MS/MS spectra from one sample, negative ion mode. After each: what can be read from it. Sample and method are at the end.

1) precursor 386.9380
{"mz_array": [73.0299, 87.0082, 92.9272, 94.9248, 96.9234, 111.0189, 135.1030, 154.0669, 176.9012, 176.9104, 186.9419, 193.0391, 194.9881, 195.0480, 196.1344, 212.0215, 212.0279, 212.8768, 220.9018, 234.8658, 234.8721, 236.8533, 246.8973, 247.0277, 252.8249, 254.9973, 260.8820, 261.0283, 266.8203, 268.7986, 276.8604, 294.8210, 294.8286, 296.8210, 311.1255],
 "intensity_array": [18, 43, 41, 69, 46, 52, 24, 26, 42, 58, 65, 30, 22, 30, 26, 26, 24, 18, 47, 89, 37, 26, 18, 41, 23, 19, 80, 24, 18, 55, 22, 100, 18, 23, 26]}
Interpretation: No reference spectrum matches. No confident formula. Retention 0.7 min. Collision energy 15.

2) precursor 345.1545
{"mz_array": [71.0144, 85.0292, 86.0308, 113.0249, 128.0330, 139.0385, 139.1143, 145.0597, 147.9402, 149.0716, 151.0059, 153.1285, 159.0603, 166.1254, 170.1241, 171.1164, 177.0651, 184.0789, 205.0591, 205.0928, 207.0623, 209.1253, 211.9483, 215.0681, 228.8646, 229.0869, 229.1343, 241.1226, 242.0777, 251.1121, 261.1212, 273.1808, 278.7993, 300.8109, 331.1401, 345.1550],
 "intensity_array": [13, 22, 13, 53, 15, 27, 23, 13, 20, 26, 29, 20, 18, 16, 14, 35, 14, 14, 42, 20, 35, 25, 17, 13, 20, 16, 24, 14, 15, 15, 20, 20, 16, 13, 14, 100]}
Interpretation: Tentative composition C16H25O8-. This scan alone may not settle the call. Much of the strong signal is not assigned to this ion. Retention 3.7 min. Collision energy 15.

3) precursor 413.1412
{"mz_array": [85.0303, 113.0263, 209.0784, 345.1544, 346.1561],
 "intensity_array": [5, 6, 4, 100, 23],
 "label": ["C4H5O2-", "", "", "", ""]}
Interpretation: Tentative composition C17H26NaO10-. This ion alone may not settle the call. Retention 4.2 min. Collision energy 15.

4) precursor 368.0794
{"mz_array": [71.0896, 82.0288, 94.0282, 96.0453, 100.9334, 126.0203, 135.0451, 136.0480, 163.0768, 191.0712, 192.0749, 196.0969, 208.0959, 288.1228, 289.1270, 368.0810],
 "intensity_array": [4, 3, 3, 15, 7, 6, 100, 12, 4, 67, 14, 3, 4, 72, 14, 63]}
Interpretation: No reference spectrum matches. No confident formula. Mass differences fit SO3 to 288.1228. Retention 4.5 min. Collision energy 15.

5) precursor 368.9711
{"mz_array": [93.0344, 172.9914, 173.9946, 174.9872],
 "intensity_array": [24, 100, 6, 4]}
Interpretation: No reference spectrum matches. Formula candidates: C9H11N2O8P2S- (100% of fragment height); C9H9N2O10S2- (100% of fragment height). Retention 2.2 min. Collision energy 15.

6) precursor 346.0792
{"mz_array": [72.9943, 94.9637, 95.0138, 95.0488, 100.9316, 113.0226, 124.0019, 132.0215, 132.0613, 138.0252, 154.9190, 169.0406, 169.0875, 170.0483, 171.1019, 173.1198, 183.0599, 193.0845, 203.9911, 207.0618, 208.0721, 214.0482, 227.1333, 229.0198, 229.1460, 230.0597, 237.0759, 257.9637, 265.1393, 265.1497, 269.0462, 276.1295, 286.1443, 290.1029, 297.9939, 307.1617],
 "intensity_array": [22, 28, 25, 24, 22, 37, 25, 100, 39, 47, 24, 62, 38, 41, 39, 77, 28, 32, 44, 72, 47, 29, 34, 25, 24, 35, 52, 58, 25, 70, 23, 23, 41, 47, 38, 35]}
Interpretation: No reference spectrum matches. No confident formula. Mass differences fit C6H8O6 to 170.0483. Retention 3.1 min. Collision energy 15.

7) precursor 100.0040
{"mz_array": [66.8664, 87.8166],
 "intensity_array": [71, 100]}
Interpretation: Tentative composition C3H2NO3-. This scan alone may not settle the call. Much of the strong signal is not assigned to this ion. Retention 3.8 min. Collision energy 15.

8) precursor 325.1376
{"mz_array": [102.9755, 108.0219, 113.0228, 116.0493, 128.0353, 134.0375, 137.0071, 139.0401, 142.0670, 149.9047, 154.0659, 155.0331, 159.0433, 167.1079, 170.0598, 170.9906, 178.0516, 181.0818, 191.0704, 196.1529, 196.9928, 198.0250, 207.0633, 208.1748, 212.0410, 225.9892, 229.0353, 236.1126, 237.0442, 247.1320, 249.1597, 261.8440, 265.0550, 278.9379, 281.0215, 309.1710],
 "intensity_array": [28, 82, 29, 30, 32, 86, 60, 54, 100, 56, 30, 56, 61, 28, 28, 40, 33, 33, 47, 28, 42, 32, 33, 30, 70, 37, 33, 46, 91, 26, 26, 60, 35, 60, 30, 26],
 "label": ["", "", "C3H6NaO3-", "", "C5H6NO3-", "", "", "C7H7O3-", "C10H8N-", "", "C11H8N-", "C5H8NaO4-", "C8H8NaO2-", "C10H15O2-", "", "C4H4NaO6-", "C9H8NO3-", "C5H13N2O5-", "", "", "", "", "", "", "", "", "", "C9H18NO6-", "", "", "", "", "", "", "", ""]}
Interpretation: [M-H+HCOONa]- of C12H22N2O4; best candidate, uncertain: Gln-C7:0, CCCCCCC(=O)NC(CCC(N)=O)C(=O)O. This ion alone may not settle the call. Retention 3.7 min. Collision energy 15.

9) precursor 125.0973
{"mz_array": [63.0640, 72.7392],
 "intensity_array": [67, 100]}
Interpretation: Ion formula C8H13O-; adduct and structure open. May be an in-source fragment. Much of the strong signal is not assigned to this ion. Retention 4.3 min. Collision energy 15.

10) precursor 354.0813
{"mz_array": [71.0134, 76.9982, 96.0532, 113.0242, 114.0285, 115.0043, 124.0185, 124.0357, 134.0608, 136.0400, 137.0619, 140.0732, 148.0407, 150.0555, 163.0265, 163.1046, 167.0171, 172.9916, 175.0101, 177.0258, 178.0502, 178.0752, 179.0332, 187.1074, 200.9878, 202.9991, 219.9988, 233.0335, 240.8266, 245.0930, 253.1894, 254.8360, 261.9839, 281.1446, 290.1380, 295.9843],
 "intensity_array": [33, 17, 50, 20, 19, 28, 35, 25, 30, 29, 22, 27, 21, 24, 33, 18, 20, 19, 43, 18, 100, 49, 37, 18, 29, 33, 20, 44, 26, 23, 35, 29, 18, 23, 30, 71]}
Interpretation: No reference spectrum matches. No confident formula. Mass differences fit C6H8O6 to 178.0502. Retention 1.7 min. Collision energy 15.

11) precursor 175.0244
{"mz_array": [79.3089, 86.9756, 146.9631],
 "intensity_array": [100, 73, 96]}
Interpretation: Tentative composition C6H7O6-. May be an in-source fragment. Much of the strong signal is not assigned to this ion. The spectrum may be mixed. Retention 4.7 min. Collision energy 15.

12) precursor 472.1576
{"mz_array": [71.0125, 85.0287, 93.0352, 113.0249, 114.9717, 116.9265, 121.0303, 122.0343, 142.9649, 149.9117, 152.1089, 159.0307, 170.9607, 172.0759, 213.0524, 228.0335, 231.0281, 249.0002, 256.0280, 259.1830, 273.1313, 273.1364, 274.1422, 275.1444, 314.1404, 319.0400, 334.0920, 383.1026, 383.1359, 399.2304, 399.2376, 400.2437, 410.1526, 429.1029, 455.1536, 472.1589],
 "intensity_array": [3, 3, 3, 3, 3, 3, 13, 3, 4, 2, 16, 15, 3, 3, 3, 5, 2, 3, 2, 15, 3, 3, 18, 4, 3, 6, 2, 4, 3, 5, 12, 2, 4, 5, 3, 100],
 "label": ["", "C4H5O2-", "C6H5O-", "C5H5O3-", "", "", "C7H5O2-", "", "", "", "C9H14NO-", "C6H7O5-", "", "", "C11H10NaO3-", "", "", "C9H6NaO7-", "", "", "", "C13H21O6-", "C14H21NNaO3-", "", "", "", "", "", "", "", "", "", "", "", "", "C22H27NNaO9- (precursor)"]}
Interpretation: Likely formula C22H29NO9 ([M+Na-2H]-, ion C22H27NNaO9-). Class: Organooxygen compounds. This ion alone may not settle the call. Retention 5.1 min. Collision energy 15.

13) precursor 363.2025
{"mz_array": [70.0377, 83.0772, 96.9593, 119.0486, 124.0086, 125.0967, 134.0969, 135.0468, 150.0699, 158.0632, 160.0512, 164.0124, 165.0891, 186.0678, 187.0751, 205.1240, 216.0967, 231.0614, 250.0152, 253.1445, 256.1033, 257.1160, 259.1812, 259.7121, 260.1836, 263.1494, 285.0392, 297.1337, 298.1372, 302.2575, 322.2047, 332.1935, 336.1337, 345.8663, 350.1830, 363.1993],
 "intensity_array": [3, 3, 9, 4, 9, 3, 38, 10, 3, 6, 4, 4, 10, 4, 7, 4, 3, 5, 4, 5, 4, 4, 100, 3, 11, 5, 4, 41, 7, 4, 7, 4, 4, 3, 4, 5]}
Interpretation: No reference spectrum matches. Formula candidates: C18H27N4O4- (61% of fragment height). Retention 6.1 min. Collision energy 15.

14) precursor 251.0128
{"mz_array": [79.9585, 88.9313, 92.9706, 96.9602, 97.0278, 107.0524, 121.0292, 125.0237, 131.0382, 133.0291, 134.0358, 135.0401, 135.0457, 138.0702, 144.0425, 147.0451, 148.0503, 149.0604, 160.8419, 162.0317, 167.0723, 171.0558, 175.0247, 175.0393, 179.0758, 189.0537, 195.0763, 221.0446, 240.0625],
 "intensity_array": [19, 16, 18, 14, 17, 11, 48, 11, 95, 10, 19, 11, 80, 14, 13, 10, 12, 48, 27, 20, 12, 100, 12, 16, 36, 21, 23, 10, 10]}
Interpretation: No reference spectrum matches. Formula candidates: C10H7N2O4S- (49% of fragment height). If right, neutral C10H8N2O4S, [M-H]-. Under C10H7N2O4S-: main product ions: 175.0393 C10H7O3-, 171.0558 C10H7N2O-, 147.0451 C9H7O2-, 135.0457 C8H7O2-, 133.0291 C8H5O2-, 125.0237 C6H5O3-, 121.0292 C7H5O2-, 96.9602 HO4S-. Mass differences fit SO3 to 171.0558. Retention 2.3 min. Collision energy 15.

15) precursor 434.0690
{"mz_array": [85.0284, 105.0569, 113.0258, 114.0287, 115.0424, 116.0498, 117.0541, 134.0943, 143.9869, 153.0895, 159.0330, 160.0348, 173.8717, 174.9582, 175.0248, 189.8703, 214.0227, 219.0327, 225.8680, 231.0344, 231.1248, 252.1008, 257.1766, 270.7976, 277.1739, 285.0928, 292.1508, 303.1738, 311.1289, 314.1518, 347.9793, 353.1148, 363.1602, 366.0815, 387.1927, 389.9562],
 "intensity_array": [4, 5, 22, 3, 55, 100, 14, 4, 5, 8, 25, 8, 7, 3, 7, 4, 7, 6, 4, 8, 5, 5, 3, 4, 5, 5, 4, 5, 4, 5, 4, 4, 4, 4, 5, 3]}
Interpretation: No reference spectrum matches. Formula candidates: C15H20N3O8S2- (83% of fragment height). Retention 4.7 min. Collision energy 15.

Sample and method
Mass spectrometer: Waters SYNAPT G2-S
